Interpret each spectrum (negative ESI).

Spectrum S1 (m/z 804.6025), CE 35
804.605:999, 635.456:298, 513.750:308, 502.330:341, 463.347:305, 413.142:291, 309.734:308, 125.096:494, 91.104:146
The ion is C48H83O9-. The selected precursor is its M+1 isotope peak. Elutes at 292 s.

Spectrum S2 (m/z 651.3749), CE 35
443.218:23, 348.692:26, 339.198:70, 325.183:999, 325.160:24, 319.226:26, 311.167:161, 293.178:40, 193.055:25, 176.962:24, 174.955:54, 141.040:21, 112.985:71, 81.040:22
Ion formula probably C32H57O13-. The selected precursor is its M+2 isotope peak. Elutes at 115 s.

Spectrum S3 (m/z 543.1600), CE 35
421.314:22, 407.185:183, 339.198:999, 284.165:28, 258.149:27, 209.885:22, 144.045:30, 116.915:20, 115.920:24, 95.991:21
Candidate ion formulas, none certain: C26H27N2O11- 0.08. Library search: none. Elutes at 119 s.

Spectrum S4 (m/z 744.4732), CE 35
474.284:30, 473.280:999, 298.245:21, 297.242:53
Candidate ion formulas, none certain: C39H72NO8P2- 0.69. The first would be C39H73NO8P2 as [M-H]-. Under C39H72NO8P2-: assigned ions: 473.280 C21H47O7P2-, 297.242 C18H33O3-. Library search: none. Elutes at 125 s.

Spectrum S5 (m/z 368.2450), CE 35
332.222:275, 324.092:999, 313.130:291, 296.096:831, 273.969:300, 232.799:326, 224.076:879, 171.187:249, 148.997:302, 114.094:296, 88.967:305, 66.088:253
Formula: undetermined. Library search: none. The spectrum may be mixed. Elutes at 707 s.

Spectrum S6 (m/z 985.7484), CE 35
939.636:792, 656.610:774, 352.765:649, 283.073:656 C20H11O2-, 281.247:999 C18H33O2-, 255.232:897 C16H31O2-, 238.264:594, 188.800:736, 140.164:523, 136.105:470, 123.850:470
Ion formula probably C63H101O8-. Elutes at 574 s.

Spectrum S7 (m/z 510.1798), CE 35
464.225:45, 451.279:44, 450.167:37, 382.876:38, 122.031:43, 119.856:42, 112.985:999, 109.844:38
Candidate ion formulas, none certain: C31H26F2N3S- 0.31. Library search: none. Elutes at 98 s.

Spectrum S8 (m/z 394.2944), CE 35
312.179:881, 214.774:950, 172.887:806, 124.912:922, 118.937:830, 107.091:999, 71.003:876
Ion formula probably C23H40NO4-. Some main peaks are unassigned, so the spectrum may be mixed. The spectrum may be mixed. Elutes at 132 s.

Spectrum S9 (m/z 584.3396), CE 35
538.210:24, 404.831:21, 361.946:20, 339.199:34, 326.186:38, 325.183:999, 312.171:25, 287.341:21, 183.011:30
Candidate ion formulas, none certain: C27H55NO8PS- 0.16. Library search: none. Elutes at 115 s.

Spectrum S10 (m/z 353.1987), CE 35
353.198:999 C16H33O6S- (precursor), 317.211:26, 116.042:23, 96.959:233 HO4S-, 79.957:29, 74.035:19
Ion formula probably C16H33O6S-. Elutes at 108 s.
Ranked candidates: sodium-tetradecyl-sulfate, CCCCC(CC)CCC(CC(C)C)OS(=O)(=O)O as [M+CH3COO]-, p=0.13 | 1,1-diethoxydodecyl hydrogen sulfate, CCCCCCCCCCCC(OCC)(OCC)OS(=O)(=O)O as [M-H]-, p=0.03 | other, p=0.84

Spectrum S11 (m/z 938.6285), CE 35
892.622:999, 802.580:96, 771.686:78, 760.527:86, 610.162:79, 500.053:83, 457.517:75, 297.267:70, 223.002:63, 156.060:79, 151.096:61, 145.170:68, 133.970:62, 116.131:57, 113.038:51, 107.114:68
Losses from the precursor: CH2O2 to 892.622. Formula: undetermined. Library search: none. Elutes at 733 s.

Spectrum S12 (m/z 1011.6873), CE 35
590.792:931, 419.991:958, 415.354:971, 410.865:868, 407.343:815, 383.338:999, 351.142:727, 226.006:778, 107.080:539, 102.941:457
Ion formula probably C56H100O13P-. Some main peaks are unassigned, so the spectrum may be mixed. Elutes at 287 s.

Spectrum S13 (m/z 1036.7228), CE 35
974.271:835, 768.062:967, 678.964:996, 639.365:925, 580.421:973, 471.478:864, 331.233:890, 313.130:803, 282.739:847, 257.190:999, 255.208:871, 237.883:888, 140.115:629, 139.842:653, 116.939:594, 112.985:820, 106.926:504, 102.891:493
Ion formula probably C54H102NO17-. This ion alone may not settle the call. Some main peaks are unassigned, so the spectrum may be mixed. The spectrum may be mixed. Elutes at 536 s.

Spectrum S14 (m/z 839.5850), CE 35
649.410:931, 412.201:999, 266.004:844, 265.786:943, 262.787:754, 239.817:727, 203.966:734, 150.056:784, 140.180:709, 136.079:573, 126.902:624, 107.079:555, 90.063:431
Ion formula probably C47H83O12-. This ion alone may not settle the call. Some main peaks are unassigned, so the spectrum may be mixed. Elutes at 241 s.

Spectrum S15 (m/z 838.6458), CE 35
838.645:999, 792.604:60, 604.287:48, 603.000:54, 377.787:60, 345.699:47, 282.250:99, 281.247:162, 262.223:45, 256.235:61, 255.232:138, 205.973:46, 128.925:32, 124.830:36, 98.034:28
Losses from the precursor: C2H6O to 792.604. Formula: undetermined. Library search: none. Elutes at 405 s.

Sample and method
Sample origin: Homo sapiens
Acquired on: Obitrap ID-X Tribrid
Method: HILIC, negative ESI, metabolomics
Material: tibial bone
Decomposition stage: Fresh
Clinical group: deceased body donor
Time: 2-10 days (fresh, pre-placement)
Dataset: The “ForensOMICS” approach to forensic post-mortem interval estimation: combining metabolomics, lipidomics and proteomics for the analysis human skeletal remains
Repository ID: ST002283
